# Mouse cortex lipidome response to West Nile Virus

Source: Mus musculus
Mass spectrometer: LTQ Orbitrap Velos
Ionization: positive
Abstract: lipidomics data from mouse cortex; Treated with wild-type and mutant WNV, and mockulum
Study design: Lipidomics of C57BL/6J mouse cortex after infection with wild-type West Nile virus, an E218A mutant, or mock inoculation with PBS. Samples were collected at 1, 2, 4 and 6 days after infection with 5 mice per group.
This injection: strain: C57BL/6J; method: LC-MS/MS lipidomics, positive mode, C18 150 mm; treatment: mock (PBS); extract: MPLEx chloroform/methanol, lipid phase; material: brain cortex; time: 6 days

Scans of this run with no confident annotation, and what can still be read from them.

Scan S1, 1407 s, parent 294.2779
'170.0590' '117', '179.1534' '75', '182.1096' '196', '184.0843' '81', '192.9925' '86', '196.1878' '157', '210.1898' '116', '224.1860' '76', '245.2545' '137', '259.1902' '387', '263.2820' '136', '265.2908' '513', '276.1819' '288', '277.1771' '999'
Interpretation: Ion formula probably C19H36NO+. This scan alone may not settle the call. Much of the strong signal is not assigned to this ion.

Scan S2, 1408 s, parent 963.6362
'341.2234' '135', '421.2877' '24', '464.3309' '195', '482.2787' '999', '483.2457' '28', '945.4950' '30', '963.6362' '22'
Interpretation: Ion formula C46H97N2O14P2+; adduct and structure open. This scan alone may not settle the call.
Assigned peaks: 341.2234 C19H34O3P+ | 464.3309 C34H42N+ | 963.6362 C46H97N2O14P2+ precursor

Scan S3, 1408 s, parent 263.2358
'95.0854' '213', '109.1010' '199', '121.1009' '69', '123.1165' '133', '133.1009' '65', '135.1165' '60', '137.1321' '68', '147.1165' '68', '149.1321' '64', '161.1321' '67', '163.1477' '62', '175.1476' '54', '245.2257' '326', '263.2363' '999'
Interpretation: Ion formula C18H31O+; adduct and structure open.
Assigned peaks: 95.0854 C7H11+ | 109.1010 C8H13+ | 121.1009 C9H13+ | 123.1165 C9H15+ | 133.1009 C10H13+ | 135.1165 C10H15+ | 137.1321 C10H17+ | 147.1165 C11H15+ | 149.1321 C11H17+ | 161.1321 C12H17+ | 163.1477 C12H19+ | 175.1476 C13H19+ (loss of C5H12O) | 245.2257 C18H29+ (loss of H2O) | 263.2363 C18H31O+ precursor
